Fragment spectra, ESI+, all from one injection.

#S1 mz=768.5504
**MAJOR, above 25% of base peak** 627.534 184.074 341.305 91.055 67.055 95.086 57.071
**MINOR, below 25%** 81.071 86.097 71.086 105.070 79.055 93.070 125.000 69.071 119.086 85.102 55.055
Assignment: Ion formula probably C43H79NO8P+. Likely class: Glycerophospholipids. tR 3.9 min.
Assigned peaks: 55.055: C4H7+; 57.071: C4H9+; 67.055: C5H7+; 69.071: C5H9+; 71.086: C5H11+; 79.055: C6H7+; 81.071: C6H9+; 85.102: C6H13+; 86.097: C5H12N+; 91.055: C7H7+; 93.070: C7H9+; 95.086: C7H11+; 105.070: C8H9+; 119.086: C9H11+; 125.000: C2H6O4P+; 184.074: C5H15NO4P+

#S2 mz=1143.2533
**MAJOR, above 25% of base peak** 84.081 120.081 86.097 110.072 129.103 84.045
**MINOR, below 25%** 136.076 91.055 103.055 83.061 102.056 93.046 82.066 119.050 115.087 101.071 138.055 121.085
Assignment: By mass alone: 120.081 C8H10N+, 115.087 C5H11N2O+, 110.072 C5H8N3+, 103.055 C8H7+, 102.056 C4H8NO2+, 101.071 C4H9N2O+, 93.046 C5H5N2+, 91.055 C7H7+, 86.097 C5H12N+, 84.081 C5H10N+, 84.045 C4H6NO+, 83.061 C4H7N2+, 82.066 C5H8N+. Often a marker: 120.081 (phenylalanine immonium), 110.072 (histidine immonium), 91.055 (benzyl or tropylium); isomers are possible. tR 5.9 min.

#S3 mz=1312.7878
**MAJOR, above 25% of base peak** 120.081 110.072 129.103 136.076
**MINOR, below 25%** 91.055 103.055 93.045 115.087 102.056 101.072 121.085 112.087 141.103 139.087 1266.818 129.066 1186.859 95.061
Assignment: By mass alone: 129.066 C5H9N2O2+, 120.081 C8H10N+, 115.087 C5H11N2O+, 112.087 C5H10N3+, 110.072 C5H8N3+, 103.055 C8H7+, 102.056 C4H8NO2+, 101.072 C4H9N2O+, 95.061 C5H7N2+, 93.045 C5H5N2+, 91.055 C7H7+. Often a marker: 120.081 (phenylalanine immonium), 110.072 (histidine immonium), 91.055 (benzyl or tropylium); isomers are possible. tR 6.0 min.

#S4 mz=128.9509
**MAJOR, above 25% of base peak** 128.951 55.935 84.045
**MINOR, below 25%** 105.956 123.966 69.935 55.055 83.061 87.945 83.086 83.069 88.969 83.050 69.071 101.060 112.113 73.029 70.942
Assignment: Ion formula probably C2H3Cl2O2+. Some main peaks are unassigned, so the spectrum may be mixed. tR 7.5 min.

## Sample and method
Source: Mus musculus
Mass spectrometer: Q Exactive Plus
Preparation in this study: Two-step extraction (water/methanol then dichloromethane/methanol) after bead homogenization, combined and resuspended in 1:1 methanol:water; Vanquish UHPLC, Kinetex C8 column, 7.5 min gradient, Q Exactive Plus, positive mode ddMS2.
Treatment: uninfected control
Health: healthy
Extract: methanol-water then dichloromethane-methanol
Latitude and longitude as deposited: 35.19 N, 97.44 W
Method: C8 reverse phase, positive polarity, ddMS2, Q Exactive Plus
Material: lung tissue
Project: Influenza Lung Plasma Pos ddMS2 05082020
